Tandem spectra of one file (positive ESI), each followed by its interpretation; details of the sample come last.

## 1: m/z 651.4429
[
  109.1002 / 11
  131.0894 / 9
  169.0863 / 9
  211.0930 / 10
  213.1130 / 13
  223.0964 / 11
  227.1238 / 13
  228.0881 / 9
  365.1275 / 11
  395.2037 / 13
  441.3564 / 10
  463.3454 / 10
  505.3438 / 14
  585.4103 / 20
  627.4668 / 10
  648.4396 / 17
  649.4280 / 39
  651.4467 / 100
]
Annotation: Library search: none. Formula: undetermined. It comes off at 457 s.

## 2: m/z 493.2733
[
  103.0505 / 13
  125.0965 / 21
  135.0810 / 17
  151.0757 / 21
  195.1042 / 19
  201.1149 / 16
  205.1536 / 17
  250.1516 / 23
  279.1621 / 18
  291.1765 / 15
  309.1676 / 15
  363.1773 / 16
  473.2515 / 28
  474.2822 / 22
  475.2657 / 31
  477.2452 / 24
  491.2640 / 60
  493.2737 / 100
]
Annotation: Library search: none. Formula: undetermined. By mass alone: 135.0810 C9H11O+, 125.0965 C8H13O+. It comes off at 233 s.

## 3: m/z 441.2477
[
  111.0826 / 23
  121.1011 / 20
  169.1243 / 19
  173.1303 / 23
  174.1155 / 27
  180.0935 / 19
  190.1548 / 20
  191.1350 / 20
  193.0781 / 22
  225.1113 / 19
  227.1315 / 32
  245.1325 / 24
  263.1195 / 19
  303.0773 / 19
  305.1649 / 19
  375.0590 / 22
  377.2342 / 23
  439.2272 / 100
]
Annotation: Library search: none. Formula: undetermined. By mass alone: 121.1011 C9H13+. It comes off at 282 s.

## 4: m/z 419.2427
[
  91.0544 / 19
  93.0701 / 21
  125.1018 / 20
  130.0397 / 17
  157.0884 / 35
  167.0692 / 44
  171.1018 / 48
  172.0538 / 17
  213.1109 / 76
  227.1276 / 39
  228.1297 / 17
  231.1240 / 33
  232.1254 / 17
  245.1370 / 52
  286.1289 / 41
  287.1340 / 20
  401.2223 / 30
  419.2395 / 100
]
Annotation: Best ion formula, uncertain: C24H35O6+. It comes off at 250 s.

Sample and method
Organism listed for the study: Homo sapiens
Acquired on: maXis
Study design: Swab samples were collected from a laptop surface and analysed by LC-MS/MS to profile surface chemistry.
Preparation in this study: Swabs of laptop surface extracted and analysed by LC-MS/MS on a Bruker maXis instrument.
Run details: material: laptop surface swab; setting: laptop surface
Project: laptop v3
Keywords: Laptop
